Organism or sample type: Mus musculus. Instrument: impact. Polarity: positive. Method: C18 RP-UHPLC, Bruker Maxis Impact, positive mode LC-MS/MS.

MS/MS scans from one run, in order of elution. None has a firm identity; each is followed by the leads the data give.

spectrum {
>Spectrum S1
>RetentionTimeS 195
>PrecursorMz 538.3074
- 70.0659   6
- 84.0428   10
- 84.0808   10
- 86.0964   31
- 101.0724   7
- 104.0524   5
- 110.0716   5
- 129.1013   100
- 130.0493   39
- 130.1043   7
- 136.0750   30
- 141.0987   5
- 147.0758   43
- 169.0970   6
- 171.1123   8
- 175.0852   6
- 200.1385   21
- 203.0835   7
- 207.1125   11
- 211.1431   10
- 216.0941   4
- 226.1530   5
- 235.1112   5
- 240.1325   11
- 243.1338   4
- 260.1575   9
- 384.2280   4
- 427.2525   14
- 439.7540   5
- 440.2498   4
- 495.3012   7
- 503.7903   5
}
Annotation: Small ions: 147.0758 C5H11N2O3+, 130.0493 C5H8NO3+, 86.0964 C5H12N+, 84.0808 C5H10N+, 70.0659 C4H8N+. No confident formula. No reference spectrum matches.

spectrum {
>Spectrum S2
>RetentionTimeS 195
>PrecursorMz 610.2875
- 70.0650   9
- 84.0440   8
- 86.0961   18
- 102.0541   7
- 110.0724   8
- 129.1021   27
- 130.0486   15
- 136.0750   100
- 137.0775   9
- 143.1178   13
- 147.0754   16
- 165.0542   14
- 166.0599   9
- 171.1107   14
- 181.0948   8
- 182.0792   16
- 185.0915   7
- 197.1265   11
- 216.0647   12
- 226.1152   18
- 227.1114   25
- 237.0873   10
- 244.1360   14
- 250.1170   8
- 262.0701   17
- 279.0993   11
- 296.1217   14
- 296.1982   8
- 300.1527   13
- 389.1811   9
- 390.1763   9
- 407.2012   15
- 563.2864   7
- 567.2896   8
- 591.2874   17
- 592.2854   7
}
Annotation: Small ions: 86.0961 C5H12N+, 84.0440 C4H6NO+, 70.0650 C4H8N+. No confident formula. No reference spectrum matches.

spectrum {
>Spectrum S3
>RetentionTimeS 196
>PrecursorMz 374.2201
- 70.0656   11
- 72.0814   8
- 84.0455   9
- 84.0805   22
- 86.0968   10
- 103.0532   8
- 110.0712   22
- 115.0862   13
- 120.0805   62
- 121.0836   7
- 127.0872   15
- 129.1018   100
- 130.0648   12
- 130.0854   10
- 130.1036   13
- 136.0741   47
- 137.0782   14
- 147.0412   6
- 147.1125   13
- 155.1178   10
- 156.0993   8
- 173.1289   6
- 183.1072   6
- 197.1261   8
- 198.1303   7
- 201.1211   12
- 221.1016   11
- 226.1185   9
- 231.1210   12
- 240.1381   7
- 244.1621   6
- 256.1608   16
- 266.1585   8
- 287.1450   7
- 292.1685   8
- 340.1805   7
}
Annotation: Small ions: 147.1125 C6H15N2O2+, 130.0648 C9H8N+, 127.0872 C6H11N2O+, 120.0805 C8H10N+, 115.0862 C5H11N2O+, 110.0712 C5H8N3+, 86.0968 C5H12N+, 84.0805 C5H10N+, 72.0814 C4H10N+, 70.0656 C4H8N+. No confident formula. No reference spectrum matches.

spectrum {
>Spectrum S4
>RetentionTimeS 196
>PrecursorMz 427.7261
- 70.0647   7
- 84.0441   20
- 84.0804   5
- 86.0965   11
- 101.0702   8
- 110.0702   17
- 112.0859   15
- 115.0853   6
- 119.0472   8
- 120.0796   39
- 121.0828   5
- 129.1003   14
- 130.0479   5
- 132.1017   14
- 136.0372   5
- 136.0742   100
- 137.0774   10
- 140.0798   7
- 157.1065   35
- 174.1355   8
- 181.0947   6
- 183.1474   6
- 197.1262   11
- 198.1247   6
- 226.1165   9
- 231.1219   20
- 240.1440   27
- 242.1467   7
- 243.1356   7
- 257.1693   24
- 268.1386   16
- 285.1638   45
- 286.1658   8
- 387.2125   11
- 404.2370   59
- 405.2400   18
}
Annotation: Small ions: 101.0702 C4H9N2O+, 86.0965 C5H12N+, 84.0441 C4H6NO+, 70.0647 C4H8N+. No confident formula. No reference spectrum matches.

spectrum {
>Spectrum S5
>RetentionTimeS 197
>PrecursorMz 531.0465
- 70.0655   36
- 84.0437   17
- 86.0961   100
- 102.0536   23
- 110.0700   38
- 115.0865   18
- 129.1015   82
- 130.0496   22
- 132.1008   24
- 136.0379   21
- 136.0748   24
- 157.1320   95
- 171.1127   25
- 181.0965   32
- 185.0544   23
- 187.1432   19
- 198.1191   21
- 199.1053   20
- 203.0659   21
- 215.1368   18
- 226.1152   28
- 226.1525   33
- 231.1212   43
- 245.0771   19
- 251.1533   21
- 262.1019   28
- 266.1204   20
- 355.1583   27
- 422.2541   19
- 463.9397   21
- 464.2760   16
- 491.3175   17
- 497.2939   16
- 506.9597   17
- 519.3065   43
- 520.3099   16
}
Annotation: Small ions: 130.0496 C5H8NO3+, 115.0865 C5H11N2O+, 86.0961 C5H12N+, 84.0437 C4H6NO+, 70.0655 C4H8N+. No confident formula. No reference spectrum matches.

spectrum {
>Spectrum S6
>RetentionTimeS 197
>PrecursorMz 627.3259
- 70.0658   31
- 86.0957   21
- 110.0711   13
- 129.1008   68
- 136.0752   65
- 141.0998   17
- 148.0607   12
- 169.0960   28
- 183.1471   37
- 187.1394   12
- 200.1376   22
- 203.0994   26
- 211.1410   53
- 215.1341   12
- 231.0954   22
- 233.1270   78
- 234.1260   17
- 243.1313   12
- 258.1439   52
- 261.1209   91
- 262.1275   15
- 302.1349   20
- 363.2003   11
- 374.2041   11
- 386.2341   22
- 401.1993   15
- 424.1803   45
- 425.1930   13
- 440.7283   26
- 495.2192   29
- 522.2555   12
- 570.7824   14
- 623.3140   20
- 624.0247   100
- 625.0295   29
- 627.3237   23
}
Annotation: Small ions: 110.0711 C5H8N3+, 86.0957 C5H12N+, 70.0658 C4H8N+. No confident formula. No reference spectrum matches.

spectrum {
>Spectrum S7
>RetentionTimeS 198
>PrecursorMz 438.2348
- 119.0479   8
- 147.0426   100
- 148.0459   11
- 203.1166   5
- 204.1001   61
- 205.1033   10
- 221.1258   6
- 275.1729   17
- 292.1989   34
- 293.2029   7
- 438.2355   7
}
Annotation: No confident formula. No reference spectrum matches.

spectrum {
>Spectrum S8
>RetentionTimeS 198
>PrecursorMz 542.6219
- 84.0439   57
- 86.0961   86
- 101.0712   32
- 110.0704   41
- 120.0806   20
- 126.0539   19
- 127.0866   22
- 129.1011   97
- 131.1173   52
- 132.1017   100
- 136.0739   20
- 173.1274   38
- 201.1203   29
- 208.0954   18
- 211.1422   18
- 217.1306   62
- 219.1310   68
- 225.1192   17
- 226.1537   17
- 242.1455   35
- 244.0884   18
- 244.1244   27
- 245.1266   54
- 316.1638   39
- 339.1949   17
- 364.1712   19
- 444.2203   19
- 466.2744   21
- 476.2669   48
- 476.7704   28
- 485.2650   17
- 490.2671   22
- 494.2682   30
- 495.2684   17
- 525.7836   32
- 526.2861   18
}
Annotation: Small ions: 127.0866 C6H11N2O+, 120.0806 C8H10N+, 101.0712 C4H9N2O+, 86.0961 C5H12N+, 84.0439 C4H6NO+. No confident formula. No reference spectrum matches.

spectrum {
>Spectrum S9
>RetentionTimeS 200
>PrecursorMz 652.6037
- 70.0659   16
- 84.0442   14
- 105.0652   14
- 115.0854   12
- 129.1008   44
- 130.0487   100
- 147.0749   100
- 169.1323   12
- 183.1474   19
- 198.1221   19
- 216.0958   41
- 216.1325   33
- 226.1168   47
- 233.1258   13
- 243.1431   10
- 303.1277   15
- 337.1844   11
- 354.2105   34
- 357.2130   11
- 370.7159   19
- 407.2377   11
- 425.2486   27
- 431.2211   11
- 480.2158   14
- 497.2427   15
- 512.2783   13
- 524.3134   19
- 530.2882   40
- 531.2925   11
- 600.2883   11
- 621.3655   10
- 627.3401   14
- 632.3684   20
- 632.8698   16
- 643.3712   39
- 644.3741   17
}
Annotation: Small ions: 105.0652 C3H9N2O2+, 84.0442 C4H6NO+, 70.0659 C4H8N+. No confident formula. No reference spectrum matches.

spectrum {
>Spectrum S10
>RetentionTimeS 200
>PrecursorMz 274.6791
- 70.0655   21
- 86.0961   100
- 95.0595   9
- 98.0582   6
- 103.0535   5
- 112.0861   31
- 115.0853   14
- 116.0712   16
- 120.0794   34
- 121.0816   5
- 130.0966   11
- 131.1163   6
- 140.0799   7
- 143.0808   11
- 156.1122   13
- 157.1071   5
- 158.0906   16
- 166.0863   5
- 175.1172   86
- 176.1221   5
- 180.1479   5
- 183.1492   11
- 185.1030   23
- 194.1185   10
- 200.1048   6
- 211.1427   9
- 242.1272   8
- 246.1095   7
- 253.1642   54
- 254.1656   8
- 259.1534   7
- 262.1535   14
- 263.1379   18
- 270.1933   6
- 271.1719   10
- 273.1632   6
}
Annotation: Small ions: 70.0655 C4H8N+. No confident formula. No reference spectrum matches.

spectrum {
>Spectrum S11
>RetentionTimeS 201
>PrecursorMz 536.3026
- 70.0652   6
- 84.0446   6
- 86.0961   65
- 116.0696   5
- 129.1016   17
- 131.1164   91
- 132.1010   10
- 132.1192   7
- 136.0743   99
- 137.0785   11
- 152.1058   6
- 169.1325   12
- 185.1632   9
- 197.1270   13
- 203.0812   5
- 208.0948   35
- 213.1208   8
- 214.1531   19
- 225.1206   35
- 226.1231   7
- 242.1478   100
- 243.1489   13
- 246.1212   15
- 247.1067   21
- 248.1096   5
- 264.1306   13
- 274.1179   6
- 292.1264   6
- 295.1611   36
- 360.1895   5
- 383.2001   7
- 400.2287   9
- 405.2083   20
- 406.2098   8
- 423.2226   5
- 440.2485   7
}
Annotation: Small ions: 86.0961 C5H12N+, 84.0446 C4H6NO+, 70.0652 C4H8N+. No confident formula. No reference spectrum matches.

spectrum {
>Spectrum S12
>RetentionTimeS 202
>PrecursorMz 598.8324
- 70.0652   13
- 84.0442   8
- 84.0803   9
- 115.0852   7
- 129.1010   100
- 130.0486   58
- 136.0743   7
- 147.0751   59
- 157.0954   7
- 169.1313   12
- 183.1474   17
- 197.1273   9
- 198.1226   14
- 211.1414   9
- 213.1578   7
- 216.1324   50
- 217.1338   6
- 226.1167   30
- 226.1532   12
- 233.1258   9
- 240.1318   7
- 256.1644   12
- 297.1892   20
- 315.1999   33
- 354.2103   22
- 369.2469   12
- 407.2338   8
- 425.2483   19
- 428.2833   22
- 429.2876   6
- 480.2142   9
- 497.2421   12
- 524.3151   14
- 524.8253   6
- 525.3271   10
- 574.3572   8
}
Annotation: Small ions: 84.0803 C5H10N+, 84.0442 C4H6NO+, 70.0652 C4H8N+. No confident formula. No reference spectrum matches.

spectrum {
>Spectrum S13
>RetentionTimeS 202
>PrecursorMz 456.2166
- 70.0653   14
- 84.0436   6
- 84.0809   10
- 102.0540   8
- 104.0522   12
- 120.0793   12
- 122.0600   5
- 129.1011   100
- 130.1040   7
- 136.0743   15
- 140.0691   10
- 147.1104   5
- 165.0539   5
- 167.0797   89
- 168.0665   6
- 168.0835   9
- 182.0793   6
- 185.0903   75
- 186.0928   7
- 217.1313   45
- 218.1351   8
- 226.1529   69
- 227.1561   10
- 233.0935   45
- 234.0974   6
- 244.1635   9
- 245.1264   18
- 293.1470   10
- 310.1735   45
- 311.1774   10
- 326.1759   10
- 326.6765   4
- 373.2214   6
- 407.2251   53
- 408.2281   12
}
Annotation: Small ions: 122.0600 C7H8NO+, 84.0809 C5H10N+, 70.0653 C4H8N+. No confident formula. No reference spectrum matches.

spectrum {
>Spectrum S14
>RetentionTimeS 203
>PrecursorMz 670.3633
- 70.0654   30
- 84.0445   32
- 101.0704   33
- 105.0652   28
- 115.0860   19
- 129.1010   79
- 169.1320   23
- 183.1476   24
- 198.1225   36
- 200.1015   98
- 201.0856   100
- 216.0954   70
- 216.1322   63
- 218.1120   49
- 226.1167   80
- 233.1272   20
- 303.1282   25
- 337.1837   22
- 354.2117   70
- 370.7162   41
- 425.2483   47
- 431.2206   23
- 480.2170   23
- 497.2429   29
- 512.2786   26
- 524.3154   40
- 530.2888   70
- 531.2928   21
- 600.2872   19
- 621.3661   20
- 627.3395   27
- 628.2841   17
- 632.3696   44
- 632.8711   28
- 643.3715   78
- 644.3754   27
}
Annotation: Small ions: 115.0860 C5H11N2O+, 105.0652 C3H9N2O2+, 101.0704 C4H9N2O+, 84.0445 C4H6NO+, 70.0654 C4H8N+. No confident formula. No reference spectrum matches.

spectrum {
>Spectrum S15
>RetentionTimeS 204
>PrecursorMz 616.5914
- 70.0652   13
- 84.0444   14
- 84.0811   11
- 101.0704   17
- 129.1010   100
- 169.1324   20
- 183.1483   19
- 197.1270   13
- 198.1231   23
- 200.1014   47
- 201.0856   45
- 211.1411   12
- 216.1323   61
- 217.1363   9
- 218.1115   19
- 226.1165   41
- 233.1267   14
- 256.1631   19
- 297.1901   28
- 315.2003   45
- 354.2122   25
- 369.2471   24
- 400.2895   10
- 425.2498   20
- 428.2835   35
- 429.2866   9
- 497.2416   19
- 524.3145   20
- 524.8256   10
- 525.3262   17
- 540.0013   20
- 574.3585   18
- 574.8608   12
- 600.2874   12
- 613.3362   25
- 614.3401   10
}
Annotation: Small ions: 101.0704 C4H9N2O+, 84.0811 C5H10N+, 84.0444 C4H6NO+, 70.0652 C4H8N+. No confident formula. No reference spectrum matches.

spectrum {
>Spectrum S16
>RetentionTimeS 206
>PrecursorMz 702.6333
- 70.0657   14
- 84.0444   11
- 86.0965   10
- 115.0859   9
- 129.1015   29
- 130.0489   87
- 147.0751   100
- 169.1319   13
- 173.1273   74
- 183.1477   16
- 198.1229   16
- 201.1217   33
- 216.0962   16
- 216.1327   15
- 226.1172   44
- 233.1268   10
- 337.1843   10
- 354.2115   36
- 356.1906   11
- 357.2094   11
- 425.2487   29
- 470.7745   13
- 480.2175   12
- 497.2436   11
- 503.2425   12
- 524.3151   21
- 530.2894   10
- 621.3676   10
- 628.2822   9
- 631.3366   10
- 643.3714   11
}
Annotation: Small ions: 115.0859 C5H11N2O+, 86.0965 C5H12N+, 84.0444 C4H6NO+, 70.0657 C4H8N+. No confident formula. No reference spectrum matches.
